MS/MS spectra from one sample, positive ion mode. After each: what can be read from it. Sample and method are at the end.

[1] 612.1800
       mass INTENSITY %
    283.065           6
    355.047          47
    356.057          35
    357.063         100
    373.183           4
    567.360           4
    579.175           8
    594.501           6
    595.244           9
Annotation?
Likely siloxane background ion. This scan alone may not settle the call. tR 399 s.

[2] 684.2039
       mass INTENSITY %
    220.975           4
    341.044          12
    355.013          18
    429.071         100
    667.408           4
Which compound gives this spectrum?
Likely siloxane background ion. This scan alone may not settle the call. tR 303 s.

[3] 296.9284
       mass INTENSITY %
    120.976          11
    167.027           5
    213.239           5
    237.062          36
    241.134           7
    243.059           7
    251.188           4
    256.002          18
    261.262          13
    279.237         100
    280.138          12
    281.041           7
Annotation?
Likely inorganic or metal-containing ion. This scan alone may not settle the call. tR 213 s.

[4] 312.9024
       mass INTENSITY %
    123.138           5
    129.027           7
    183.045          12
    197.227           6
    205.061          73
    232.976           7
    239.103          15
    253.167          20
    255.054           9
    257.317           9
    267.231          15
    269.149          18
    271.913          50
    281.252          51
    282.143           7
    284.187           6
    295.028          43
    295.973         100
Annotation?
Likely inorganic or metal-containing ion. This scan alone may not settle the call. tR 211 s.

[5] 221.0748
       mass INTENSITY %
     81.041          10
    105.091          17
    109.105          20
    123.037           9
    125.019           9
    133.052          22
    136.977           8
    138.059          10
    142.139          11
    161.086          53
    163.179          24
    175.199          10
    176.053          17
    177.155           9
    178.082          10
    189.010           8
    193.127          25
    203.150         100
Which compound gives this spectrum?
Precursor loses CH3NO to 176.053. tR 290 s.

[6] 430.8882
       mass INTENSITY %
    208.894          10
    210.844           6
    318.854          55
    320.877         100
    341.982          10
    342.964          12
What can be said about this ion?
Likely inorganic or metal-containing ion. This scan alone may not settle the call. tR 221 s.

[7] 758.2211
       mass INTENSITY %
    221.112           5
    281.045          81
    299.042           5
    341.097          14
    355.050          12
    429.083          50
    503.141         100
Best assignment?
Likely siloxane background ion. This scan alone may not settle the call. tR 268 s.

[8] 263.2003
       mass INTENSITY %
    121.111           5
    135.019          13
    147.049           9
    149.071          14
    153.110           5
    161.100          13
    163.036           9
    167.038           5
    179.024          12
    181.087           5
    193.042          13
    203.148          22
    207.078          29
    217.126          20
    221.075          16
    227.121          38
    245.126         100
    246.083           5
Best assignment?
The ion is C17H27O2+. This scan alone may not settle the call. Much of the strong signal is not assigned to this ion. tR 339 s.

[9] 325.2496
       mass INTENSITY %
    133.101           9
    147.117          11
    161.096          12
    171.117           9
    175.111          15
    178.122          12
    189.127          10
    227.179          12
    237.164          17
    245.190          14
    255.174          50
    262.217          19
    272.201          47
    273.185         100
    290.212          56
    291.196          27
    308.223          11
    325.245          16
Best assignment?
Tentative composition C18H33N2O3+. This scan alone may not settle the call. tR 284 s.
Peak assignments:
- 133.101: C10H13+
- 147.117: C11H15+
- 161.096: C11H13O+
- 171.117: C13H15+
- 175.111: C12H15O+
- 178.122: C11H16NO+
- 227.179: C17H23+
- 245.190: C17H25O+
- 262.217: C17H28NO+
- 272.201: C18H26NO+
- 290.212: C18H28NO2+
- 308.223: C18H30NO3+
- 325.245: C18H33N2O3+ precursor

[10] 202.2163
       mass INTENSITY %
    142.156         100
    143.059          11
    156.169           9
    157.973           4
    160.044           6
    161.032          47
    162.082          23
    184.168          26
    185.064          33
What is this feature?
Tentative composition C12H28NO+. Much of the strong signal is not assigned to this ion. tR 375 s.

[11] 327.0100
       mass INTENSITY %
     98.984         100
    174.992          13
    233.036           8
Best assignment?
Tentative composition C9H19Cl3O4P+. tR 278 s.
Possible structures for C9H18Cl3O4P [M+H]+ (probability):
- Tris(2-chloropropyl) phosphate, CC(Cl)COP(=O)(OCC(C)Cl)OCC(C)Cl, p=37%
- Tris(1-chloro-2-propyl)phosphate, CC(CCl)OP(=O)(OC(C)CCl)OC(C)CCl, p=17%
- bis(1-chloropropan-2-yl) 2-chloropropyl phosphate, CC(Cl)COP(=O)(OC(C)CCl)OC(C)CCl, p=6%
- 1-chloropropan-2-yl bis(2-chloropropyl) phosphate, CC(Cl)COP(=O)(OCC(C)Cl)OC(C)CCl, p=4%
- Tris(3-chloropropyl) phosphate, O=P(OCCCCl)(OCCCCl)OCCCCl, p=4%
- not listed, p=32%

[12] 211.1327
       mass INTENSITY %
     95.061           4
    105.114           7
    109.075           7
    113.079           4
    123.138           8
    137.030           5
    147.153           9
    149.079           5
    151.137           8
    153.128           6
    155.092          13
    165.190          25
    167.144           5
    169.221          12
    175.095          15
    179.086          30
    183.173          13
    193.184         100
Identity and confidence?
Tentative composition C12H19O3+. This scan alone may not settle the call. Much of the strong signal is not assigned to this ion. tR 334 s.

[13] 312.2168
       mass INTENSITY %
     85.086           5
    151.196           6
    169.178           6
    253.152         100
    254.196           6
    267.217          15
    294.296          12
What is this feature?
The ion is C17H30NO4+. This scan alone may not settle the call. Much of the strong signal is not assigned to this ion. tR 294 s.

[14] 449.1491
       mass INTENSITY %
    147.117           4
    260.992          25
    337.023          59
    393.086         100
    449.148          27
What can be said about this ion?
Tentative composition C19H31O8P2+. This scan alone may not settle the call. tR 346 s.
Peak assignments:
- 147.117: C11H15+
- 260.992: C5H11O8P2+
- 337.023: C11H15O8P2+
- 393.086: C15H23O8P2+
- 449.148: C19H31O8P2+ precursor
Possible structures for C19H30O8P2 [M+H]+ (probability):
- CC(C)(C)c1ccc(OP2(=O)OCC3(COP(=O)(O)OC3)CO2)c(C(C)(C)C)c1, p=32%
- not listed, p=68%

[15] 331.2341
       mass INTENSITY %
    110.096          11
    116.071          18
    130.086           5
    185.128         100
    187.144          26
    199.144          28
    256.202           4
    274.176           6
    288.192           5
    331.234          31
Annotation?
Candidate ion formulas, none certain: C15H31N4O4+ (96% of fragment height). Low-mass fragments fit 116.071 C5H10NO2+, 110.096 C7H12N+. tR 229 s.

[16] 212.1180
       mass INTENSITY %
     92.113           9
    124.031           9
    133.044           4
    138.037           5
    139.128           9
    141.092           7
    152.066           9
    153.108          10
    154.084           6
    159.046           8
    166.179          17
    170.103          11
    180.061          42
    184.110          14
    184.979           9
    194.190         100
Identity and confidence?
Tentative composition C13H14N3+. This scan alone may not settle the call. Much of the strong signal is not assigned to this ion. tR 260 s.

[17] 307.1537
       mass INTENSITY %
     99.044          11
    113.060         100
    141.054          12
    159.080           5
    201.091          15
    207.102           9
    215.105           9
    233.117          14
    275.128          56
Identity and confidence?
Tentative composition C17H23O5+. tR 340 s.
Peak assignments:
- 99.044: C5H7O2+
- 113.060: C6H9O2+
- 141.054: C7H9O3+
- 159.080: C11H11O+
- 201.091: C13H13O2+
- 207.102: C12H15O3+
- 233.117: C14H17O3+
- 275.128: C16H19O4+

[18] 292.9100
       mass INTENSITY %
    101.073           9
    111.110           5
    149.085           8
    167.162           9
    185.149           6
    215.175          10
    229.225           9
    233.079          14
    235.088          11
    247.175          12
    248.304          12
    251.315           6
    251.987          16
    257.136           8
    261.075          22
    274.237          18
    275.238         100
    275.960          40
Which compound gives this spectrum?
Likely inorganic or metal-containing ion. This scan alone may not settle the call. tR 222 s.

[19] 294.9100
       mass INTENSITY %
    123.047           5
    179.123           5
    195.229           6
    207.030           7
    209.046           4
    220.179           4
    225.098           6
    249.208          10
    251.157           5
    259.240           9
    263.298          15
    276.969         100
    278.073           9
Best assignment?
Likely inorganic or metal-containing ion. This scan alone may not settle the call. tR 225 s.

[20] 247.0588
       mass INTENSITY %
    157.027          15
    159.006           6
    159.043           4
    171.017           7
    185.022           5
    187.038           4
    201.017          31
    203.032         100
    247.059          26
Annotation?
Candidate ion formulas, none certain: C7H12N4O4P+ (89% of fragment height). Precursor loses C2H6O to 201.017. tR 218 s.

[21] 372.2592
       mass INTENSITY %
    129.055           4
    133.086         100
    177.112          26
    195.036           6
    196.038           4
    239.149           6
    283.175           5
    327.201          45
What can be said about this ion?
Tentative composition C16H38NO8+. tR 231 s.
Peak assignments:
- 129.055: C6H9O3+
- 133.086: C6H13O3+
- 177.112: C8H17O4+
- 239.149: C10H23O6+
- 283.175: C12H27O7+
- 327.201: C14H31O8+
Possible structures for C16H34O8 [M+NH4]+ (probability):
- CCOCCOCCOCCOCCOCCOCCOCCO, p=28%
- CCC(O)COCCOCCOCCOCCOCCOCCO, p=5%
- not listed, p=67%

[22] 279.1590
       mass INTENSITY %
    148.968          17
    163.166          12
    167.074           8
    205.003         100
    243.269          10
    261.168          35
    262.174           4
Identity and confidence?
The ion is C16H23O4+. This scan alone may not settle the call. Much of the strong signal is not assigned to this ion. tR 412 s.

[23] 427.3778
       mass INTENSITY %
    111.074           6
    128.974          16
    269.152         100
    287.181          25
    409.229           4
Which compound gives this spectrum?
The ion is C26H51O4+. This scan alone may not settle the call. Much of the strong signal is not assigned to this ion. tR 314 s.

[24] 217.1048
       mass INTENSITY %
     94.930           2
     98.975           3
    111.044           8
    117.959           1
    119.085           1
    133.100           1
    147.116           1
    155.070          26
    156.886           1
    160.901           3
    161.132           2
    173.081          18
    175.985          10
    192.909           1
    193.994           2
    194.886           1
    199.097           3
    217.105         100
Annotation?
Tentative composition C9H14N4NaO+. This spectrum alone may not be enough to confirm it. tR 206 s.

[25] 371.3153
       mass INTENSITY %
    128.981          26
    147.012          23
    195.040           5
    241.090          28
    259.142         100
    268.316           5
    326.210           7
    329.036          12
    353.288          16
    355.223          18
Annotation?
The ion is C22H43O4+. This scan alone may not settle the call. Much of the strong signal is not assigned to this ion. tR 266 s.

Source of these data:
Species: Mus musculus
Instrument: LTQ Orbitrap Velos
Sample metadata: time: 2 days; method: lipidomics LC-MS/MS positive mode, LTQ Orbitrap Velos; material: lung
Title: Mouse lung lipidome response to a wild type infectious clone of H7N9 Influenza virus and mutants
